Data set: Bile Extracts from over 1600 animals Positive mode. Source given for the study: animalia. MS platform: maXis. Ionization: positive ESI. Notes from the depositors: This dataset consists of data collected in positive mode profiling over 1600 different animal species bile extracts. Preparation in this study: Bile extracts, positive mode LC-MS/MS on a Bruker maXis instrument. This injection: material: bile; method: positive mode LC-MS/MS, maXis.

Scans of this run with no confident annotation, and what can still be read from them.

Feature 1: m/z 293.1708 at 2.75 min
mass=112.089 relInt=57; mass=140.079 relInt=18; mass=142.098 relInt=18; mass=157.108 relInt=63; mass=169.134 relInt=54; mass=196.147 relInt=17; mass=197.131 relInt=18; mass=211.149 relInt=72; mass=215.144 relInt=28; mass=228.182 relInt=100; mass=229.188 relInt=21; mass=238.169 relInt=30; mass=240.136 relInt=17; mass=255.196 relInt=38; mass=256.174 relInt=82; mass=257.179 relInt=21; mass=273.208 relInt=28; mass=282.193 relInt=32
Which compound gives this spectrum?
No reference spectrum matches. Formula: undetermined.

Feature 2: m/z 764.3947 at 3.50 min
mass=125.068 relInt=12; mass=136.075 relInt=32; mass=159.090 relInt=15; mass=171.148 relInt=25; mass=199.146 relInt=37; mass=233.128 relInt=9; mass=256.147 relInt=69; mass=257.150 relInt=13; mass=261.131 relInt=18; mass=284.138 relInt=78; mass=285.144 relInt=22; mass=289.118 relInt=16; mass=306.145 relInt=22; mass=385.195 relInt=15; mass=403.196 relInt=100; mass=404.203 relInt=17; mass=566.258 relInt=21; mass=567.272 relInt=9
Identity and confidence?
Likely CC(C)C(N)C(=O)NC(C(=O)NC(Cc1ccc(O)cc1)C(=O)N1CCCC1C(=O)NC(Cc1c[nH]c2ccccc12)C(=O)NC(C(=O)O)C(C)O)C(C)C or a close isomer (C39H53N7O9, [M+H]+).
Possible structures for C39H53N7O9 [M+H]+ (probability): CC(C)C(N)C(=O)NC(C(=O)NC(Cc1ccc(O)cc1)C(=O)N1CCCC1C(=O)NC(Cc1c[nH]c2ccccc12)C(=O)NC(C(=O)O)C(C)O)C(C)C: 70%; something else: 30%
Peaks: 136.075 = C8H10NO+; 159.090 = C10H11N2+; 171.148 = C9H19N2O+; 233.128 = C13H17N2O2+; 256.147 = C8H22N3O6+; 284.138 = C16H18N3O2+

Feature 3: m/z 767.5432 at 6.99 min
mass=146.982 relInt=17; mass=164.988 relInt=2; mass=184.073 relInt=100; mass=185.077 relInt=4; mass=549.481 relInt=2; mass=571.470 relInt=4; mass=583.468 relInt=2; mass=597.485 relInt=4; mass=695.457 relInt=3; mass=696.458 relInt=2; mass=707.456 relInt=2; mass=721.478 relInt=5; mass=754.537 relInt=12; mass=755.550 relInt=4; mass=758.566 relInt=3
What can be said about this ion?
A weak lead: SM 36:2;O2, C41H81N2O6P, [M+K]+.

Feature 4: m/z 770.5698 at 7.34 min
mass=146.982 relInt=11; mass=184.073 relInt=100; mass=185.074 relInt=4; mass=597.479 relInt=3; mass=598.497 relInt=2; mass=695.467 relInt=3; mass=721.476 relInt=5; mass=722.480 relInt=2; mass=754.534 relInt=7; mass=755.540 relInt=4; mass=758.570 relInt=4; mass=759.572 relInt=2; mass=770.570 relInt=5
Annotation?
Best ion formula, uncertain: C43H81NO8P+.
Peaks: 146.982 = C4H4O4P+; 754.534 = C42H77NO8P+ loss of CH4; 770.570 = C43H81NO8P+ (precursor)

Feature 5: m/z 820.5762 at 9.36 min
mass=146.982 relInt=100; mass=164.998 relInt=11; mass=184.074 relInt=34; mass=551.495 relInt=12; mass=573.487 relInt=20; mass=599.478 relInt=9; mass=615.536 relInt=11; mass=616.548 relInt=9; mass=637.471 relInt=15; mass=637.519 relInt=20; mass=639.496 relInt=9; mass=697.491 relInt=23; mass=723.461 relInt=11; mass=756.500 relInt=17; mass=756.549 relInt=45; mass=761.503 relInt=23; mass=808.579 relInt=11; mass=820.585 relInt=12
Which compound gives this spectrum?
Best ion formula, uncertain: C47H83NO8P+. This scan alone may not settle the call.
Peaks: 573.487 = C37H65O4+; 599.478 = C35H68O5P+; 615.536 = C40H71O4+; 756.549 = C42H79NO8P+ loss of C5H4; 761.503 = C44H74O8P+ loss of C3H9N; 820.585 = C47H83NO8P+ (precursor)

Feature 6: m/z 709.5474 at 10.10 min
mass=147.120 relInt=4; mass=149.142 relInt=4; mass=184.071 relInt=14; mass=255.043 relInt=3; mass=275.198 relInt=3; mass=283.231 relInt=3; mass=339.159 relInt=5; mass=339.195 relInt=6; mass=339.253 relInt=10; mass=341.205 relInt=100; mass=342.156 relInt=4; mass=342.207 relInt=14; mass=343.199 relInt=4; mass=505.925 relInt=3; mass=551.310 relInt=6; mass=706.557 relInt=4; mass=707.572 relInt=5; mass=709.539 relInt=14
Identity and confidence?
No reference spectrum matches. Formula candidates: C37H78N2O8P+ (score 0.09, explains 74%).

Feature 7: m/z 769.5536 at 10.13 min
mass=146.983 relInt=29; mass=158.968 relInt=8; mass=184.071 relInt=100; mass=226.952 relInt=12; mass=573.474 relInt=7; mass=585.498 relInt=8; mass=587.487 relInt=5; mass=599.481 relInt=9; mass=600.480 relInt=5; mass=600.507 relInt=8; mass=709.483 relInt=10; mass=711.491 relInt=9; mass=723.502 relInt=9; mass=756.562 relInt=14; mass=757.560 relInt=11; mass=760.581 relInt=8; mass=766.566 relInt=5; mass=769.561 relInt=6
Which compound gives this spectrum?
Best ion formula, uncertain: C43H79NO8P+.

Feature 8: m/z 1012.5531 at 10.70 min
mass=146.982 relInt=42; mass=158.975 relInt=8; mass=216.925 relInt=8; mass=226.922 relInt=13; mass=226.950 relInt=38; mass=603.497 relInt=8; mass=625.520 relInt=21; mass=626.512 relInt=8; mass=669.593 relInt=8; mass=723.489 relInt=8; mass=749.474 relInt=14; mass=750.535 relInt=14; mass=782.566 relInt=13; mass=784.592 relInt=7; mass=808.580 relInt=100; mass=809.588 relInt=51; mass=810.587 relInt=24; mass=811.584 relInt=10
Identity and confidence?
Best ion formula, uncertain: C53H84NNaO14P+.
Possible structures for C53H84NO14P [M+Na]+ (probability): Ridaforolimus, COC1CC2CCC(C)C(O)(O2)C(=O)C(=O)N2CCCCC2C(=O)OC(C(C)CC2CCC(OP(C)(C)=O)C(OC)C2)CC(=O)C(C)C=C(C)C(O)C(OC)C(=O)C(C)CC(C)C=CC=CC=C1C: 47%; something else: 53%
Peaks: 146.982 = C2H5NaO4P+; 226.922 = C3O10P+

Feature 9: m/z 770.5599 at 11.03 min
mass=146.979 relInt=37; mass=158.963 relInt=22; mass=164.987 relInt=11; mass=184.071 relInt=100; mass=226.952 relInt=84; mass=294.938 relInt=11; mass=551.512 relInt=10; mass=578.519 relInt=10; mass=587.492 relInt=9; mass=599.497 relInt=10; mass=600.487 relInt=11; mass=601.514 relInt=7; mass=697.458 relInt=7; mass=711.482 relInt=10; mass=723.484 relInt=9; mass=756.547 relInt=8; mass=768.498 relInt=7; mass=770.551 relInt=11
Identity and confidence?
Best ion formula, uncertain: C43H81NO8P+. This scan alone may not settle the call.

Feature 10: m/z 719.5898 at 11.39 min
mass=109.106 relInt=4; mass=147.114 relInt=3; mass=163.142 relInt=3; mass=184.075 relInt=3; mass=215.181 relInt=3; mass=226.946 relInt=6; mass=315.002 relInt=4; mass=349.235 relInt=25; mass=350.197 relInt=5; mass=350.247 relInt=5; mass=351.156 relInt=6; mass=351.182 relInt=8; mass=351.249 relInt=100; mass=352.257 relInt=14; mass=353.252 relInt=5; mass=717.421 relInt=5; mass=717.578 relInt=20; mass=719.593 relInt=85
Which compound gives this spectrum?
Best ion formula, uncertain: C46H80NaO4+. Likely class: Steroids and steroid derivatives.

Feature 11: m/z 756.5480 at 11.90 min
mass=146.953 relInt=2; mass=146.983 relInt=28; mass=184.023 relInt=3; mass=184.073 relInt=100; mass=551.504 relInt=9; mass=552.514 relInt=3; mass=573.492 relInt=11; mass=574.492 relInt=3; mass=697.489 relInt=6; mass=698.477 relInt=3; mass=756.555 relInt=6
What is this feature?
Likely formula C42H78NO8P ([M+H]+, ion C42H79NO8P+). Likely class: Glycerophospholipids.
Peaks: 146.983 = C4H4O4P+; 551.504 = C35H67O4+; 573.492 = C37H65O4+; 756.555 = C42H79NO8P+ (precursor)

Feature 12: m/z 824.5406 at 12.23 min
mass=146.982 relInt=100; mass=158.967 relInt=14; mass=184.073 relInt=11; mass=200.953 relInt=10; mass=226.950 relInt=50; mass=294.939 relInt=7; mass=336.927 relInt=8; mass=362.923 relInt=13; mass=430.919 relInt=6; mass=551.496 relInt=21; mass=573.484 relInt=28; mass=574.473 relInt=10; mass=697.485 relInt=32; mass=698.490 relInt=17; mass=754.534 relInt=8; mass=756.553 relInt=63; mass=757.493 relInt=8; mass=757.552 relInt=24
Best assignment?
Best ion formula, uncertain: C45H79NO10P+.
Peaks: 146.982 = C4H4O4P+; 158.967 = CH4O7P+; 754.534 = C42H77NO8P+ loss of C3H2O2; 757.493 = C41H74O10P+ loss of C4H5N
